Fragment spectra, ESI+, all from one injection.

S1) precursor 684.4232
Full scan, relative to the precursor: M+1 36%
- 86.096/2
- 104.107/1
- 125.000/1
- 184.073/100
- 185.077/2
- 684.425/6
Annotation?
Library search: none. Candidate ion formulas, none certain: C36H63NO9P+ 0.88. The first would be C36H62NO9P as [M+H]+. It comes off at 194 s. Energy setting: 30.

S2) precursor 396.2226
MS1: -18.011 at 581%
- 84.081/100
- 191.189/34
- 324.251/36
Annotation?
Best ion formula, uncertain: C17H34NO9+. This ion alone may not settle the call. It comes off at 195 s. Energy setting: 30.
Fragment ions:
84.081 C5H10N+

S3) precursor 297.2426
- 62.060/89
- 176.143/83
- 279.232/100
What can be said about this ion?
Best ion formula, uncertain: C18H33O3+. A better scan would help confirm this. Some main peaks are unassigned, so the spectrum may be mixed. The spectrum may be mixed. It comes off at 195 s. Energy setting: 30.

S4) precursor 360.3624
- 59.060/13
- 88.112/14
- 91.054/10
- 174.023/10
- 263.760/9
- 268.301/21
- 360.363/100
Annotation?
Best ion formula, uncertain: C25H46N+. The spectrum may be mixed. It comes off at 195 s. Energy setting: 30.

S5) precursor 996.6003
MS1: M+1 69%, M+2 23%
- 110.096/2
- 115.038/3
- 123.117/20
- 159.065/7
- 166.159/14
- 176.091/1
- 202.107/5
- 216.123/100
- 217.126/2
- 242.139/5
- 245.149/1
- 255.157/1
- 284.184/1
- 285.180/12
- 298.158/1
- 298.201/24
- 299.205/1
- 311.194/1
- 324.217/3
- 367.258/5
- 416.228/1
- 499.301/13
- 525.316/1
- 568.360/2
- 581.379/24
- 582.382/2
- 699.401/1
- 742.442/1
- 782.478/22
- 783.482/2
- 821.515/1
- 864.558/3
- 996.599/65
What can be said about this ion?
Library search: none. No confident formula. Low-mass fragments fit 166.159 C11H20N+, 159.065 C7H11O4+, 123.117 C9H15+. It comes off at 196 s. Energy setting: 30.

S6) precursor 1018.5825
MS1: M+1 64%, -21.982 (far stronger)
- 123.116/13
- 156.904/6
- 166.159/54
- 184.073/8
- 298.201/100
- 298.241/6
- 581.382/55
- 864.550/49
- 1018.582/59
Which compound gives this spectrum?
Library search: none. No confident formula. Low-mass fragments fit 166.159 C11H20N+, 123.116 C9H15+. It comes off at 196 s. Energy setting: 30.

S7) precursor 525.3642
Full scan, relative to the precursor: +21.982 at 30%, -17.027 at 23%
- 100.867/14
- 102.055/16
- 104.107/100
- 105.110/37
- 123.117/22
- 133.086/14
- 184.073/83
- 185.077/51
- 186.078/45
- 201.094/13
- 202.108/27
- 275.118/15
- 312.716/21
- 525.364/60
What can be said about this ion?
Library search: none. No confident formula. Low-mass fragments fit 133.086 C6H13O3+, 104.107 C5H14NO+, 102.055 C4H8NO2+. It comes off at 198 s. Energy setting: 30.

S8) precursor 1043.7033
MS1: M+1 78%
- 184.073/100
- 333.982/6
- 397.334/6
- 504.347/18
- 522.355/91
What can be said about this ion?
Likely the lipid LPC 18:1 (C26H52NO7P, [2M+H]+). This ion alone may not settle the call. It comes off at 198 s. Energy setting: 30.
Fragment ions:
504.347 C33H46NO3+
184.073 C5H15NO4P+

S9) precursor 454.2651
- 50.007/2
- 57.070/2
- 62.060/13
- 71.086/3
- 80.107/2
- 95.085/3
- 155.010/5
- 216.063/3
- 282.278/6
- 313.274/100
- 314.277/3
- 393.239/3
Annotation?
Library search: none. Candidate ion formulas, none certain: C20H40NO10+ 0.54. Low-mass fragments fit 62.060 C2H8NO+. The spectrum may be mixed. It comes off at 200 s. Energy setting: 30.

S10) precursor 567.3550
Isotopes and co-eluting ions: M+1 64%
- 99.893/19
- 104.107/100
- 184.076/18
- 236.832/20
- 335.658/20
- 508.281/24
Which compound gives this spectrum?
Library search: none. No confident formula. Neutral losses: C3H9N to 508.281. Low-mass fragments fit 104.107 C5H14NO+. It comes off at 200 s. Energy setting: 30.

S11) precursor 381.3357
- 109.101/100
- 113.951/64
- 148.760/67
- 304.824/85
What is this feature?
Best ion formula, uncertain: C24H45O3+. A better scan would help confirm this. Some main peaks are unassigned, so the spectrum may be mixed. The spectrum may be mixed. It comes off at 201 s. Energy setting: 30.

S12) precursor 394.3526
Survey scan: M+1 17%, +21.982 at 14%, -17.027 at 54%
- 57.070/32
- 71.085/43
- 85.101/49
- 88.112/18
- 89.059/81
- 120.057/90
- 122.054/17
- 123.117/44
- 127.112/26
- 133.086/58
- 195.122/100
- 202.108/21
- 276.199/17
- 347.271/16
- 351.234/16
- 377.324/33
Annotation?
C21H48NO5+; most likely C21H44O5 as [M+NH4]+. No structure assigned. Class: Organooxygen compounds. A better scan would help confirm this. It comes off at 202 s. Energy setting: 30.
Fragment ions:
377.324 C21H45O5+
195.122 C8H19O5+
127.112 C8H15O+
123.117 C9H15+
85.101 C6H13+
71.085 C5H11+
57.070 C4H9+
Ranked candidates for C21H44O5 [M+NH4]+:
2-[2-[2-(2-tridecoxyethoxy)ethoxy]ethoxy]ethanol, CCCCCCCCCCCCCOCCOCCOCCOCCO 0.12
2-[2-[2-(2-tridecan-7-yloxyethoxy)ethoxy]ethoxy]ethanol, CCCCCCC(CCCCCC)OCCOCCOCCOCCO 0.06
CCCCCCCCCCCC(C)OCCOCCOCCOCCO (in silico) 0.04
not listed 0.78

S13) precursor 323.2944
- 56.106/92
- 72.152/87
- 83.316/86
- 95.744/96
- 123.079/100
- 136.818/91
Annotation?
Best ion formula, uncertain: C21H39O2+. A better scan would help confirm this. Some main peaks are unassigned, so the spectrum may be mixed. The spectrum may be mixed. It comes off at 203 s. Energy setting: 30.

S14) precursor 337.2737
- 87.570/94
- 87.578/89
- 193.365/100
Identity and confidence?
Best ion formula, uncertain: C21H37O3+. A better scan would help confirm this. Some main peaks are unassigned, so the spectrum may be mixed. The spectrum may be mixed. It comes off at 203 s. Energy setting: 30.

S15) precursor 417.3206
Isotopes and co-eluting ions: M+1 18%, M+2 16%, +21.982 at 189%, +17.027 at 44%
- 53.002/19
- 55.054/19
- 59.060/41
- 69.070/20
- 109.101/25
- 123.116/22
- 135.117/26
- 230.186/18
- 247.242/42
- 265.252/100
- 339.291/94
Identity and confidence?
C23H45O6+; most likely C23H44O6 as [M+H]+. No structure assigned. It comes off at 203 s. Energy setting: 30.
Fragment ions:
265.252 C18H33O+
135.117 C10H15+
123.116 C9H15+
109.101 C8H13+
69.070 C5H9+
55.054 C4H7+
53.002 C3HO+
Ranked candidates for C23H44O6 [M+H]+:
CC(=O)OC(CCCCCCCCCCCCC(C)C)CC(=O)OC(CO)CO 0.06
2,3-dihydroxypropyl 12-acetyloxyoctadecanoate, CCCCCCC(CCCCCCCCCCC(=O)OCC(O)CO)OC(C)=O 0.03
2-O-[(3r)-3-(acetyloxy)octadecanoyl]-glycerol, CCCCCCCCCCCCCCCC(CC(=O)OC(CO)CO)OC(C)=O 0.03
not listed 0.88

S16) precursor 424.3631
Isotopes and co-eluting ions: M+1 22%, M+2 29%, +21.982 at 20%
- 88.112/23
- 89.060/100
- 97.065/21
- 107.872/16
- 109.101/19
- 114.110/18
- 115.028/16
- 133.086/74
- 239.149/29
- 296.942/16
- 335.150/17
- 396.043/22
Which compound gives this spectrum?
Best ion formula, uncertain: C22H50NO6+. It comes off at 204 s. Energy setting: 30.
Fragment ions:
239.149 C10H23O6+
109.101 C8H13+
97.065 C6H9O+

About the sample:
Acquired on: Thermo Orbitrap ID-X Tribrid
Sample metadata: run type: pooled QC; method: positive mode lipidomics, C18; material: Worms; chromatography: Reversed phase; Thermo Accucore Vanquish C18+ UHPLC (100 x 2.1mm, 1.5um)
Dataset: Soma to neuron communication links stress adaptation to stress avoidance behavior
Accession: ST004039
